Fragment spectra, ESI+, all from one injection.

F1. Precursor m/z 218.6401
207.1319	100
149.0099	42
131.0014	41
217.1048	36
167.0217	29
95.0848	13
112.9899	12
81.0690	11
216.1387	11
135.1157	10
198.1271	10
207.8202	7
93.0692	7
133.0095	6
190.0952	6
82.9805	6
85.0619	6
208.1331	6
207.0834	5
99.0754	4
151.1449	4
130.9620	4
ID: No confident formula. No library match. Elutes at 10.5 min.

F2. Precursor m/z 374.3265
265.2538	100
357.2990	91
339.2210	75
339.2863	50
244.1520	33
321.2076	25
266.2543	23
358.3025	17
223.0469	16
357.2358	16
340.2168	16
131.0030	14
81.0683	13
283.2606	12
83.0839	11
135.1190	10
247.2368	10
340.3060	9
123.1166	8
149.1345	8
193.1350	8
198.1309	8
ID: Neutral losses: NH3 to 357.2990. Fragments with one fitting formula: 123.1166 C9H15+. No confident formula. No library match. Elutes at 10.5 min.

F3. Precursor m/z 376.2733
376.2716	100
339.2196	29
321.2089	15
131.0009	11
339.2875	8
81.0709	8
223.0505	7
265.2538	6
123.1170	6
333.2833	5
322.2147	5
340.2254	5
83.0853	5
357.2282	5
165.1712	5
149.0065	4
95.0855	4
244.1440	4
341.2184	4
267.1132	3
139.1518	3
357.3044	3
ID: Fragments with one fitting formula: 95.0855 C7H11+, 83.0853 C6H11+. No confident formula. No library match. Elutes at 10.5 min.

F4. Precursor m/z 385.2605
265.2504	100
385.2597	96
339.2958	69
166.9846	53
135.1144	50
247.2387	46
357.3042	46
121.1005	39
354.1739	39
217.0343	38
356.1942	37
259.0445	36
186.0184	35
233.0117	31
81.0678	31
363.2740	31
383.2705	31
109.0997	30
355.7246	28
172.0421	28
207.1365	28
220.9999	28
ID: Fragments with one fitting formula: 121.1005 C9H13+. No confident formula. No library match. Elutes at 10.5 min.

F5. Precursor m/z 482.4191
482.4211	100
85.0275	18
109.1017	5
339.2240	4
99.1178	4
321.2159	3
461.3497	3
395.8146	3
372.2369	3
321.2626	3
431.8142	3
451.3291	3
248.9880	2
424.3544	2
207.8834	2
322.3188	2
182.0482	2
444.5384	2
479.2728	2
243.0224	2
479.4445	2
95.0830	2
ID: Fragments with one fitting formula: 85.0275 C4H5O2+. No confident formula. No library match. Elutes at 10.5 min.

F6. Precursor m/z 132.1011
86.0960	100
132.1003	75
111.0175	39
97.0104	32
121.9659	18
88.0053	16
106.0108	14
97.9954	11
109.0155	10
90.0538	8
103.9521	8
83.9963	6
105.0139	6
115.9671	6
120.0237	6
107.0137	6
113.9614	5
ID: Tentatively Leucine, CC(C)CC(N)C(=O)O or a related isomer (C6H13NO2, [M+H]+). Elutes at 10.5 min.

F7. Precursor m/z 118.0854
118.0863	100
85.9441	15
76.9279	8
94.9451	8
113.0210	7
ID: Best ion formula, uncertain: C5H12NO2+. This scan alone may not settle the call. Elutes at 10.6 min.

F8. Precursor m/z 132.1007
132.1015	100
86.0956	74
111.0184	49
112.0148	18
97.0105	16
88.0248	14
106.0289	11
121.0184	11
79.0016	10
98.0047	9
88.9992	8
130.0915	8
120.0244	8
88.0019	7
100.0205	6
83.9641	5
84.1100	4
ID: Neutral losses: CH2O2 to 86.0956. Fragments with one fitting formula: 86.0956 C5H12N+. Often a marker: 86.0956 (leucine or isoleucine immonium); isomers are possible. No confident formula. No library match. Elutes at 10.7 min.

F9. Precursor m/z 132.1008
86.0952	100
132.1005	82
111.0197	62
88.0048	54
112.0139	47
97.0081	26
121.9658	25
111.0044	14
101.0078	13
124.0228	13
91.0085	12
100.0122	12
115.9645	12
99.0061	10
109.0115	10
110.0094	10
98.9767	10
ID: Tentatively Leucine, CC(C)CC(N)C(=O)O or a related isomer (C6H13NO2, [M+H]+). Much of the strong signal is not assigned to this ion. Elutes at 10.7 min.

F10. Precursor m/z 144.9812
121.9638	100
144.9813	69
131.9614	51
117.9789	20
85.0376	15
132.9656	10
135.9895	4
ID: Composition C2H7ClO3P+; not identified further. This scan alone may not settle the call. Much of the strong signal is not assigned to this ion. Elutes at 10.7 min.

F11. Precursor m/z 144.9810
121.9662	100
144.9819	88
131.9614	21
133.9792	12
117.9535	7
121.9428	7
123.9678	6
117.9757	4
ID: Reads as inorganic or metal-containing ion. Estimated probability 0.80. Elutes at 10.7 min.

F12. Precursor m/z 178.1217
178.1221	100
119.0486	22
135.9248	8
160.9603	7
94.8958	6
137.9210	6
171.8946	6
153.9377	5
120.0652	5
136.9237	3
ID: Composition C11H16NO+; not identified further. This scan alone may not settle the call. Elutes at 10.7 min.

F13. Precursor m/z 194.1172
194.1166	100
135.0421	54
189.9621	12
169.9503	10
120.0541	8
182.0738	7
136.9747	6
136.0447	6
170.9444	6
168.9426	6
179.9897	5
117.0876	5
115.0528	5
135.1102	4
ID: Best ion formula, uncertain: C11H16NO2+. Elutes at 10.7 min.

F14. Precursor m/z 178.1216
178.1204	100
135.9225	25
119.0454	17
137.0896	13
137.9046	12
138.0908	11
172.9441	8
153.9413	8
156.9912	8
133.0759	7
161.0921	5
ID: Best ion formula, uncertain: C11H16NO+. This scan alone may not settle the call. Elutes at 10.7 min.

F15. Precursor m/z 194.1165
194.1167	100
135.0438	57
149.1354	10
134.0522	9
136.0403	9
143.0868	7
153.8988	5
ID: Composition C11H16NO2+; not identified further. This scan alone may not settle the call. Estimated probability 0.93. Elutes at 10.7 min.
Assigned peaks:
135.0438 = C8H7O2+ loss of C3H9N
194.1167 = precursor

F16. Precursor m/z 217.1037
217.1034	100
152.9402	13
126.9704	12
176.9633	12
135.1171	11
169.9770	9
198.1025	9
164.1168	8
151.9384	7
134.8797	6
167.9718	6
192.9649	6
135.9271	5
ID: Reads as inorganic or metal-containing ion. This scan alone may not settle the call. Estimated probability 0.61. Elutes at 10.8 min.

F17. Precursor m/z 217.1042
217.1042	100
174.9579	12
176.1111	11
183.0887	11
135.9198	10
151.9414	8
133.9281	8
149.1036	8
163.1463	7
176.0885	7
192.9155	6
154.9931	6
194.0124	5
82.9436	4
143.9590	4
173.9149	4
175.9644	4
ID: Reads as inorganic or metal-containing ion. This scan alone may not settle the call. Estimated probability 0.78. Elutes at 10.8 min.

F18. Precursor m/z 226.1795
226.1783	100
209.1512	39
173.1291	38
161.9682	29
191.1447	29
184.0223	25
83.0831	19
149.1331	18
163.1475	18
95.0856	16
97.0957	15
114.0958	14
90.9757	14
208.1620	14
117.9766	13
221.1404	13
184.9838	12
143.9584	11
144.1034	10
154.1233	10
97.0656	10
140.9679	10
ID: Best ion formula, uncertain: C13H24NO2+. Elutes at 10.8 min.

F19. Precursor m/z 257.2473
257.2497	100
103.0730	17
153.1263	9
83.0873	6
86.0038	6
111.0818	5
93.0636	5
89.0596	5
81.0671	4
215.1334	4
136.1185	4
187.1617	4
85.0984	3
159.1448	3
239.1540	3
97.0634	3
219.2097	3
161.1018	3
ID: Fragments with one fitting formula: 89.0596 C4H9O2+. Often a marker: 89.0596 (polyethylene glycol unit); isomers are possible. No confident formula. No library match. Elutes at 10.9 min.

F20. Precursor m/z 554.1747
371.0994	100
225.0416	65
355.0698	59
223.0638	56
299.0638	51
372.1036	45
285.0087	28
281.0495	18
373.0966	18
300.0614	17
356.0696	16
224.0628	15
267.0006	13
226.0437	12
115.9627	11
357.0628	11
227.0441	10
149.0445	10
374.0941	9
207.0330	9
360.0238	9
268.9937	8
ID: No confident formula. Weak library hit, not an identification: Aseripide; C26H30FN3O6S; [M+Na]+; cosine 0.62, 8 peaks. Elutes at 11.0 min.

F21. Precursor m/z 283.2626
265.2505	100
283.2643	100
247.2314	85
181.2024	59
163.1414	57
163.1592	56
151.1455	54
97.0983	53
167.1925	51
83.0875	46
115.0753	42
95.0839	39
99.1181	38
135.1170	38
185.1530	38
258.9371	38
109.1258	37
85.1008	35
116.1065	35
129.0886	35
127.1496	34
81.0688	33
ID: Neutral losses: H2O to 265.2505. Fragments with one fitting formula: 115.0753 C6H11O2+, 85.1008 C6H13+, 81.0688 C6H9+. No confident formula. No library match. Elutes at 11.0 min.

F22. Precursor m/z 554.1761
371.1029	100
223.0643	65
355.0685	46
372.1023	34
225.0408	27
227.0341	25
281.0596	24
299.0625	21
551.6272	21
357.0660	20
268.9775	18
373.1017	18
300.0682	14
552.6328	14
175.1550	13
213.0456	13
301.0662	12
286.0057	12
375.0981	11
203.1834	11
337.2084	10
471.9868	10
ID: Reads as siloxane background ion. This scan alone may not settle the call. Estimated probability 0.93. Elutes at 11.0 min.

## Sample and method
Organism: Mus musculus
Mass spectrometer: maXis
Project: CalTech murine model autism study
Repository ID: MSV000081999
